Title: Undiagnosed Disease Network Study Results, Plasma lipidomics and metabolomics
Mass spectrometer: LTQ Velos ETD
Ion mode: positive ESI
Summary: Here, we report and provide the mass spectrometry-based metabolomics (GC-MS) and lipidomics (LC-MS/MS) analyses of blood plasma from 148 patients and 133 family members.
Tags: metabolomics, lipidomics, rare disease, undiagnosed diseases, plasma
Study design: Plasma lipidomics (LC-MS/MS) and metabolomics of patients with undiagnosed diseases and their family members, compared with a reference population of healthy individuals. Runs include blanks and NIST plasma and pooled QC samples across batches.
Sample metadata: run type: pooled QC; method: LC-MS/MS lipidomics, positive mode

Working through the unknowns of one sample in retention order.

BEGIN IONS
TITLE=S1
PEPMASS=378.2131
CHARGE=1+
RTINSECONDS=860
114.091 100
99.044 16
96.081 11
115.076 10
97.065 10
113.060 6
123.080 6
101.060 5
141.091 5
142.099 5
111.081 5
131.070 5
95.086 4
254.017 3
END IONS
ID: Ion formula probably C17H32NO8+. Confidence 0.64.
Annotated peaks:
- 96.081 = C6H10N+
- 97.065 = C6H9O+
- 99.044 = C5H7O2+
- 101.060 = C5H9O2+
- 111.081 = C7H11O+
- 113.060 = C6H9O2+
- 114.091 = C6H12NO+
- 115.076 = C6H11O2+
- 123.080 = C8H11O+
- 131.070 = C6H11O3+
- 141.091 = C8H13O2+

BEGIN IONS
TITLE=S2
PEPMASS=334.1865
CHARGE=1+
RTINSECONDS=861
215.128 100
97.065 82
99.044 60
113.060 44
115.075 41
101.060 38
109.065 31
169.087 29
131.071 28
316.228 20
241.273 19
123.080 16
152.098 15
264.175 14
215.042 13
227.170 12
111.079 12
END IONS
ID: Ion formula probably C15H28NO7+. This spectrum alone may not be enough to confirm it. Confidence 0.81.
Annotated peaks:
- 97.065 = C6H9O+
- 99.044 = C5H7O2+
- 101.060 = C5H9O2+
- 109.065 = C7H9O+
- 113.060 = C6H9O2+
- 115.075 = C6H11O2+
- 123.080 = C8H11O+
- 131.071 = C6H11O3+
- 169.087 = C9H13O3+
- 215.128 = C11H19O4+

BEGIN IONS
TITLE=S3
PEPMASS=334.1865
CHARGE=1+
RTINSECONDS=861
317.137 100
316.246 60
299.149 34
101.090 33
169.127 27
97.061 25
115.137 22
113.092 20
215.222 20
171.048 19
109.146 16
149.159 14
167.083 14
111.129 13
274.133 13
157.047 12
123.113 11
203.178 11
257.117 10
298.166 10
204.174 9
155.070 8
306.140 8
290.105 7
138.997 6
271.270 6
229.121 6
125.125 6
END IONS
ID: Precursor loses H2O + NH3 to 299.149, 2 H2O to 298.166.

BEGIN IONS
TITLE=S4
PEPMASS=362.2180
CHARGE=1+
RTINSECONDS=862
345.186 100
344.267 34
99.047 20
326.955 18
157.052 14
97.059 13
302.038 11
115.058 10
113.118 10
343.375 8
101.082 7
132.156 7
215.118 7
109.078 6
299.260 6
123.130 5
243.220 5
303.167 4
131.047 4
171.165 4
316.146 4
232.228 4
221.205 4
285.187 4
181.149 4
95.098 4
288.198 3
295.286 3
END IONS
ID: The ion is C17H32NO7+. A better scan would help confirm this.

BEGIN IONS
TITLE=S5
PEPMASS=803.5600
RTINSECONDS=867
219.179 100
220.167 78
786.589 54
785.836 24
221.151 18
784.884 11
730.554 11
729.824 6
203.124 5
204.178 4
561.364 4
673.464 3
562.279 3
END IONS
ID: Ion formula probably C48H73N4O6+. The selected precursor is its M+2 isotope peak.

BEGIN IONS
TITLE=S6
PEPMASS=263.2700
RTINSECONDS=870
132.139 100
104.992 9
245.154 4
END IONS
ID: Ion formula probably C14H35N2O2+. Confidence 0.74.
Annotated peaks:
- 132.139 = C7H18NO+

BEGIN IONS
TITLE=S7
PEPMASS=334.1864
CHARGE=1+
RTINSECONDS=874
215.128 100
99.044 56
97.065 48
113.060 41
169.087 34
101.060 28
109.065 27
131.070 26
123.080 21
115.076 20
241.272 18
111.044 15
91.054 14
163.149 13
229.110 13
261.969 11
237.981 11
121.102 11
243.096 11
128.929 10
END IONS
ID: Ion formula probably C15H28NO7+. This spectrum alone may not be enough to confirm it. Confidence 0.81.
Annotated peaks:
- 91.054 = C7H7+
- 97.065 = C6H9O+
- 99.044 = C5H7O2+
- 101.060 = C5H9O2+
- 109.065 = C7H9O+
- 111.044 = C6H7O2+
- 113.060 = C6H9O2+
- 115.076 = C6H11O2+
- 123.080 = C8H11O+
- 131.070 = C6H11O3+
- 169.087 = C9H13O3+
- 215.128 = C11H19O4+
- 229.110 = C14H15NO2+•

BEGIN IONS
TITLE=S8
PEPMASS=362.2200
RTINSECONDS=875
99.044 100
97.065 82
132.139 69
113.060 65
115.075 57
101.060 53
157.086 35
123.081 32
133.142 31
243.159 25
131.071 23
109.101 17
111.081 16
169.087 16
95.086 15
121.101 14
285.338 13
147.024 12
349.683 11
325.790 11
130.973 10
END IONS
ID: Low-mass fragments fit 157.086 C8H13O3+, 132.139 C7H18NO+, 131.071 C6H11O3+, 123.081 C8H11O+, 121.101 C9H13+, 115.075 C6H11O2+, 113.060 C6H9O2+, 111.081 C7H11O+, 109.101 C8H13+, 101.060 C5H9O2+, 99.044 C5H7O2+, 97.065 C6H9O+, 95.086 C7H11+.

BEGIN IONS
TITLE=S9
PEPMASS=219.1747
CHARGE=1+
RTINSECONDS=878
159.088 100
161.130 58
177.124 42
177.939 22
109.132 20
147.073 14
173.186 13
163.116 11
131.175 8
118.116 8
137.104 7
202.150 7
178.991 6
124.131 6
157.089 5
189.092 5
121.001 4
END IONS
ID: Ion formula probably C15H23O+. A better scan would help confirm this.

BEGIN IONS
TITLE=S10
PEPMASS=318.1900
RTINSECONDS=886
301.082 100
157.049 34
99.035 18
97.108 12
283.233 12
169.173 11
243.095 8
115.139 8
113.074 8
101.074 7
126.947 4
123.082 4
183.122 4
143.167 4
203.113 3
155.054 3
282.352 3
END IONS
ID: The ion is C15H28NO6+. A better scan would help confirm this. Some main peaks are unassigned, so the spectrum may be mixed.

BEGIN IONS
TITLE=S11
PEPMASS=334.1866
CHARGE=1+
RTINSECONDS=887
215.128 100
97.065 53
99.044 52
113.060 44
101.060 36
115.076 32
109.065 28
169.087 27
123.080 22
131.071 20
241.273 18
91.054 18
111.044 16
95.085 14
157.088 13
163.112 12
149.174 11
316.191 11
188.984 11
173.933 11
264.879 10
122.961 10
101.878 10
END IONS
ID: Ion formula probably C15H28NO7+. This spectrum alone may not be enough to confirm it. Confidence 0.78.
Annotated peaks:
- 91.054 = C7H7+
- 95.085 = C7H11+
- 97.065 = C6H9O+
- 99.044 = C5H7O2+
- 101.060 = C5H9O2+
- 109.065 = C7H9O+
- 111.044 = C6H7O2+
- 113.060 = C6H9O2+
- 115.076 = C6H11O2+
- 123.080 = C8H11O+
- 131.071 = C6H11O3+
- 163.112 = C11H15O+
- 169.087 = C9H13O3+
- 215.128 = C11H19O4+

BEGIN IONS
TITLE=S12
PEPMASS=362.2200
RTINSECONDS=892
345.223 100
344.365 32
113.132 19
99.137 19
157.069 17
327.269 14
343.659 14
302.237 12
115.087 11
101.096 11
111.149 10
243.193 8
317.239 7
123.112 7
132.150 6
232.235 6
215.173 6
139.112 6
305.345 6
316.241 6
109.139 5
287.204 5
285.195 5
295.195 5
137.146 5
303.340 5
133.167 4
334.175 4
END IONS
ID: Low-mass fragments fit 139.112 C9H15O+, 132.150 C6H18N3+, 115.087 C5H11N2O+, 113.132 C8H17+, 101.096 C6H13O+.

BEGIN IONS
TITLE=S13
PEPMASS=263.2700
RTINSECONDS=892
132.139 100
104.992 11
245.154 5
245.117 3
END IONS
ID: Ion formula probably C14H35N2O2+. Confidence 0.74.
Annotated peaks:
- 132.139 = C7H18NO+

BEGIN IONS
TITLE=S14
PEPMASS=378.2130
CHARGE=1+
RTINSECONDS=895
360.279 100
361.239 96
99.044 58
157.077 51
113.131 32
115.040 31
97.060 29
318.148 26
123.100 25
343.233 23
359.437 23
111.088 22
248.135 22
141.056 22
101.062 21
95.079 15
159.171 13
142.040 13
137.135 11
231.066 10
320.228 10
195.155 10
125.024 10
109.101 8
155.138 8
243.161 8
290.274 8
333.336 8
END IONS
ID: Low-mass fragments fit 157.077 C10H9N2+, 125.024 C6H5O3+, 109.101 C8H13+, 99.044 C5H7O2+.

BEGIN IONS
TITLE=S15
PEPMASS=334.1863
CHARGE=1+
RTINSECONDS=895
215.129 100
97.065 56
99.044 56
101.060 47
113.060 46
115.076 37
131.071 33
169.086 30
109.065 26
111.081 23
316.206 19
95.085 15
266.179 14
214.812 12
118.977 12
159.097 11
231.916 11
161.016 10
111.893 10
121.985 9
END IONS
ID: Ion formula probably C15H28NO7+. This spectrum alone may not be enough to confirm it. Confidence 0.82.
Annotated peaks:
- 95.085 = C7H11+
- 97.065 = C6H9O+
- 99.044 = C5H7O2+
- 101.060 = C5H9O2+
- 109.065 = C7H9O+
- 111.081 = C7H11O+
- 113.060 = C6H9O2+
- 115.076 = C6H11O2+
- 131.071 = C6H11O3+
- 169.086 = C9H13O3+
- 215.129 = C11H19O4+

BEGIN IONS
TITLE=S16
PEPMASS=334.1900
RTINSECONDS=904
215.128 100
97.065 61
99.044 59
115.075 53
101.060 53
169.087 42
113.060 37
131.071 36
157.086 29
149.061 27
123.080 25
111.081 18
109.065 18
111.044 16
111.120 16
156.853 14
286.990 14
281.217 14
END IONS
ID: Low-mass fragments fit 169.087 C9H13O3+, 157.086 C8H13O3+, 131.071 C6H11O3+, 115.075 C6H11O2+, 113.060 C6H9O2+, 111.044 C6H7O2+, 109.065 C7H9O+, 101.060 C5H9O2+, 97.065 C6H9O+.

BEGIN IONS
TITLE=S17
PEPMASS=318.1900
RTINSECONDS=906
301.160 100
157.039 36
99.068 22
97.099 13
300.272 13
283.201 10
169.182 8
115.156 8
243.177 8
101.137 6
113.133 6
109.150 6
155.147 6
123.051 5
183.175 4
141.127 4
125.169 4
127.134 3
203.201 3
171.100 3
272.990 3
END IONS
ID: The ion is C15H28NO6+. A better scan would help confirm this.

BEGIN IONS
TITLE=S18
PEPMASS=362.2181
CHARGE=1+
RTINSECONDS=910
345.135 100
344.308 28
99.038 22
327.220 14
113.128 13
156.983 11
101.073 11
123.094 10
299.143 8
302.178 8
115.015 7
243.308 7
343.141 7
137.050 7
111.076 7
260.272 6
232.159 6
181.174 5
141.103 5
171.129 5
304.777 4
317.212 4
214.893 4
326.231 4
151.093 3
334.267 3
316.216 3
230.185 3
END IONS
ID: The ion is C17H32NO7+. A better scan would help confirm this.

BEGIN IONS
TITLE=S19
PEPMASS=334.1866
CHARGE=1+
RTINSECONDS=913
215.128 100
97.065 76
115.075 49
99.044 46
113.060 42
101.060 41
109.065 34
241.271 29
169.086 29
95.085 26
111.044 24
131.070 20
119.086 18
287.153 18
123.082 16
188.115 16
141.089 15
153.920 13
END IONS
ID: Ion formula probably C15H28NO7+. This spectrum alone may not be enough to confirm it. Confidence 0.79.
Annotated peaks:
- 95.085 = C7H11+
- 97.065 = C6H9O+
- 99.044 = C5H7O2+
- 101.060 = C5H9O2+
- 109.065 = C7H9O+
- 111.044 = C6H7O2+
- 113.060 = C6H9O2+
- 115.075 = C6H11O2+
- 119.086 = C9H11+
- 131.070 = C6H11O3+
- 169.086 = C9H13O3+
- 215.128 = C11H19O4+
